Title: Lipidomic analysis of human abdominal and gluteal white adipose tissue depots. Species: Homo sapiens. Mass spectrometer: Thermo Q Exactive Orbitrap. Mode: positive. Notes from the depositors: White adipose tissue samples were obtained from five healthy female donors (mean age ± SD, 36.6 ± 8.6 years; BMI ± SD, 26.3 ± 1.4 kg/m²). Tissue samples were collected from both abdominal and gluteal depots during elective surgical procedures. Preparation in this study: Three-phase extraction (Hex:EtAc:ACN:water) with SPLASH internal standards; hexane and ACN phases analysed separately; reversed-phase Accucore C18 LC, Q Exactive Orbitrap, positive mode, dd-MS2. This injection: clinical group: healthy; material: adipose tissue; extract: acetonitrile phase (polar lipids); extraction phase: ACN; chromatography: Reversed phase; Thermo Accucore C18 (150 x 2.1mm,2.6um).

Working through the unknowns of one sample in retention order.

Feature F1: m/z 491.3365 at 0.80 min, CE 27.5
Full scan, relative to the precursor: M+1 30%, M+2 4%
257.1628 : 100% [C14H22N2NaO+]
Best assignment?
Tentative composition C28H44N4NaO2+.

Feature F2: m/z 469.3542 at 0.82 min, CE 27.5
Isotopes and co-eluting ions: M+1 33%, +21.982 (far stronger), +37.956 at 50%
408.3565 : 3%;
387.2751 : 6%;
387.2133 : 4%;
369.2767 : 3%;
358.0214 : 2%;
337.1195 : 2%;
302.1964 : 4%;
286.2021 : 6%;
262.9426 : 2%;
259.1159 : 6%;
235.1809 : 81% [C14H23N2O+];
213.9498 : 2%;
184.1702 : 6% [C11H22NO+];
168.1750 : 5% [C11H22N+];
168.1385 : 3%;
144.1021 : 11% [C7H14NO2+];
134.1588 : 2%;
123.1173 : 7% [C9H15+];
102.0919 : 45% [C5H12NO+];
96.9636 : 10%;
86.0971 : 100% [C5H12N+];
85.0284 : 2%;
56.9493 : 3%
What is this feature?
Tentative composition C28H45N4O2+. Likely class: Benzene and substituted derivatives.

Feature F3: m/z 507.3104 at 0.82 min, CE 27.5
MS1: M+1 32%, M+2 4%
371.1631 : 11%;
358.7711 : 4%;
351.3531 : 4%;
346.2138 : 4%;
324.1784 : 6%;
273.1894 : 9%;
273.1577 : 27%;
273.1368 : 100%;
257.1627 : 5%;
245.1261 : 19%;
217.0714 : 16%;
186.0893 : 7% [C7H17KNO2+];
185.0818 : 6%;
184.1699 : 90% [C11H22NO+];
123.1173 : 5% [C9H15+];
102.0919 : 8% [C5H12NO+];
96.9657 : 4%;
96.9631 : 9%;
96.0363 : 4%;
84.0816 : 5% [C5H10N+]
Annotation?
Tentative composition C28H44KN4O2+. Another ion of the same compound would help confirm this.

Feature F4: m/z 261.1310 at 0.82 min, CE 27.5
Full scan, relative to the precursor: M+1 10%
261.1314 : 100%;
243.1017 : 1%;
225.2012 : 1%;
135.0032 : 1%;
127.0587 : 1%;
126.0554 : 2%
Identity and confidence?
Tentative composition C10H22NaO6+. This scan alone may not settle the call.

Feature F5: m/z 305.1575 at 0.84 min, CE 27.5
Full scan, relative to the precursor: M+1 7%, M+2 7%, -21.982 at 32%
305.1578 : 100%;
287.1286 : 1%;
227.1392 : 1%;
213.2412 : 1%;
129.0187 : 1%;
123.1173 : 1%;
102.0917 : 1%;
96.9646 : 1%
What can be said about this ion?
The ion is C12H26NaO7+. This scan alone may not settle the call.

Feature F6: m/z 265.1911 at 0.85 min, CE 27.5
265.1916 : 15% [precursor];
220.1781 : 13%;
219.1746 : 2%;
183.1133 : 6% [C9H15N2O2+];
146.1178 : 4%;
144.1021 : 3%;
123.1173 : 9% [C9H15+];
102.0919 : 13% [C5H12NO+];
87.0447 : 2%;
86.0971 : 100% [C5H12N+];
81.0706 : 3%;
62.0609 : 2%
Best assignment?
Tentative composition C15H25N2O2+. Another ion of the same compound would help confirm this.

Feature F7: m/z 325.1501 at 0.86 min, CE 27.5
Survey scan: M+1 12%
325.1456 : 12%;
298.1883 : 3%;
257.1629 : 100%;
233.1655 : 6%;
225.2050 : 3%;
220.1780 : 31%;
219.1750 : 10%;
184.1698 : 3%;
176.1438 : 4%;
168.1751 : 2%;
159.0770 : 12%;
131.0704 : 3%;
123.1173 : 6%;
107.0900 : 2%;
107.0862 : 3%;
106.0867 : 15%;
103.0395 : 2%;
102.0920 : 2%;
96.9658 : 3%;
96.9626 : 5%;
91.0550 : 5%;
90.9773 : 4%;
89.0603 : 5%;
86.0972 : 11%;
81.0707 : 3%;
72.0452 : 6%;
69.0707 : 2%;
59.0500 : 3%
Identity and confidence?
Low-mass fragments fit 159.0770 C6H11N2O3+, 123.1173 C9H15+, 106.0867 C4H12NO2+, 91.0550 C7H7+, 86.0972 C5H12N+, 72.0452 C3H6NO+.

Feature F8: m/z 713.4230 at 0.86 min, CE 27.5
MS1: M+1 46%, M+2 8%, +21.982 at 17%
713.4227 : 9% [precursor];
499.3026 : 13% [C25H43N2O8+];
324.2173 : 2%;
298.2018 : 30% [C16H28NO4+];
285.1815 : 7% [C14H25N2O4+];
242.1390 : 6% [C12H20NO4+];
216.1235 : 100% [C10H18NO4+];
202.1078 : 5% [C9H16NO4+];
166.1594 : 8% [C11H20N+];
159.0655 : 9% [C7H11O4+];
123.1172 : 25% [C9H15+];
115.0394 : 2%;
102.0919 : 3%;
84.0815 : 13% [C5H10N+];
81.0706 : 5% [C6H9+]
What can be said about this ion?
Tentative composition C36H61N2O12+.

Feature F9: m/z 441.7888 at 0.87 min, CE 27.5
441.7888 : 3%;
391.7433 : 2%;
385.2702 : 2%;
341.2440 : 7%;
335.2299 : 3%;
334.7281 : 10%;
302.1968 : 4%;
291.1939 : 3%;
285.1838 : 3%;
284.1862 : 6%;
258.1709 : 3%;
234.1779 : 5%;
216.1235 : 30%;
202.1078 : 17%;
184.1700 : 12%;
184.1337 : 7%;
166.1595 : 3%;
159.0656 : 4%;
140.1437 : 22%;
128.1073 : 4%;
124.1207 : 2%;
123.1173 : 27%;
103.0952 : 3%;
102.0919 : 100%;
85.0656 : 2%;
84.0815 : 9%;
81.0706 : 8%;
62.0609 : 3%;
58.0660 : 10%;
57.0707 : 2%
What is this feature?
Likely multiply charged ion. Another ion of the same compound would help confirm this. The spectrum may be mixed.

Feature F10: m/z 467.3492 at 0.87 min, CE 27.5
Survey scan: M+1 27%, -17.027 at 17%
467.3496 : 19% [precursor];
385.2704 : 100% [C20H37N2O5+];
324.2173 : 5% [C18H30NO4+];
285.1815 : 3%;
202.1077 : 14% [C9H16NO4+];
184.1700 : 27% [C11H22NO+];
166.1593 : 15% [C11H20N+];
164.9208 : 3%;
135.0033 : 2%;
128.1074 : 4%;
123.1173 : 5% [C9H15+];
102.0919 : 54% [C5H12NO+];
96.9628 : 3%;
86.0971 : 4% [C5H12N+];
84.0815 : 4% [C5H10N+];
81.0705 : 2%
Which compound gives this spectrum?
Tentative composition C26H47N2O5+. Another ion of the same compound would help confirm this.

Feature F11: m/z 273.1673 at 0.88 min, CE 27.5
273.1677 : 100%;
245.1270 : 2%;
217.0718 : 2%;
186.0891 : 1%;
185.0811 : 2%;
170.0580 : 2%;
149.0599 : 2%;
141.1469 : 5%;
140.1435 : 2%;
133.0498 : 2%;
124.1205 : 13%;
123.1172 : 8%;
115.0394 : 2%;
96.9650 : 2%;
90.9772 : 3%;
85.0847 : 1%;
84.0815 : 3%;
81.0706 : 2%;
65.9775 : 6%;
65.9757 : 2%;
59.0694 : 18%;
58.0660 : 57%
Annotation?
The ion is C12H26NaO5+. Another ion of the same compound would help confirm this. The spectrum may be mixed.

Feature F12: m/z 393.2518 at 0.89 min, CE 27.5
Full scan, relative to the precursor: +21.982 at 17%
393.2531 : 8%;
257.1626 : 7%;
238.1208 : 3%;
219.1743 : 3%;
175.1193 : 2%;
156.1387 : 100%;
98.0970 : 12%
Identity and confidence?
Low-mass fragments fit 156.1387 C9H18NO+, 98.0970 C6H12N+.

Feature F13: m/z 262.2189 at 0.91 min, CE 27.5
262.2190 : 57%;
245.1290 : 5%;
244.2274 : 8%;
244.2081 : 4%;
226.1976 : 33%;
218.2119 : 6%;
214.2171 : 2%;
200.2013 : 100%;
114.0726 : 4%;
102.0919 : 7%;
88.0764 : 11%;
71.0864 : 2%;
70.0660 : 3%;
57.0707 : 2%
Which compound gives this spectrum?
Losses from the precursor: 2 H2O to 226.1976. Low-mass fragments fit 102.0919 C5H12NO+, 88.0764 C4H10NO+. The spectrum may be mixed.

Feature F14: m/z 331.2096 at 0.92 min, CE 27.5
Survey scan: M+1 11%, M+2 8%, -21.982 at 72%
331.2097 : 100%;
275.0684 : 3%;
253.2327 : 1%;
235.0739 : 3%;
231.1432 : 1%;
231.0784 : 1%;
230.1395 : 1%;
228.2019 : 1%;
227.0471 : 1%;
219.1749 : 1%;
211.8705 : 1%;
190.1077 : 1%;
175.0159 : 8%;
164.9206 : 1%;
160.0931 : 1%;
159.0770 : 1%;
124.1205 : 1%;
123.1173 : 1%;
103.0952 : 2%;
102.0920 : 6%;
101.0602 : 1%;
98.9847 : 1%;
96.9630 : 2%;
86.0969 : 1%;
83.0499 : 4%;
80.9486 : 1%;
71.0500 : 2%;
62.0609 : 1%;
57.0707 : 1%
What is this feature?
The ion is C15H32NaO6+. Another ion of the same compound would help confirm this.

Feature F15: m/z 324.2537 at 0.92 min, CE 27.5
224.2013 : 19% [C14H26NO+];
219.1748 : 100% [C15H23O+];
184.1701 : 7% [C11H22NO+];
128.1073 : 2%;
123.1173 : 13% [C9H15+];
115.0757 : 2%;
106.0868 : 36% [C4H12NO2+];
102.0919 : 5% [C5H12NO+];
88.0763 : 2%;
87.0447 : 2%;
85.0654 : 3%;
81.0706 : 6% [C6H9+];
72.0452 : 11% [C3H6NO+];
62.0609 : 3%
Annotation?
Tentatively 4-[[bis(2-hydroxyethyl)amino]methyl]-2,6-ditert-butylphenol, CC(C)(C)c1cc(CN(CCO)CCO)cc(C(C)(C)C)c1O (C19H33NO3, [M+H]+). The spectrum may be mixed.
Possible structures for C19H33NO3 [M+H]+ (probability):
  57% 4-[[bis(2-hydroxyethyl)amino]methyl]-2,6-ditert-butylphenol, CC(C)(C)c1cc(CN(CCO)CCO)cc(C(C)(C)C)c1O
  4% 2-[[bis(2-hydroxyethyl)amino]methyl]-4,6-ditert-butylphenol, CC(C)(C)c1cc(CN(CCO)CCO)c(O)c(C(C)(C)C)c1
  4% CC(C)(C)CC(C)(C)c1ccc(O)c(CN(CCO)CCO)c1
  35% something else
